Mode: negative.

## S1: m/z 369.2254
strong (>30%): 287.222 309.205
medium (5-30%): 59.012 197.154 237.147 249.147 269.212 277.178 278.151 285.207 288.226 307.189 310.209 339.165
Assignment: Losses from the precursor: C2H4O2 to 309.205. Energy setting: 27.5.

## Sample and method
Species named by the depositors: Taraxacum mongolicum
MS platform: Q Exactive
Project: Reference metabolome of Taraxacum mongolicum, several tissues, redundant spectra removed
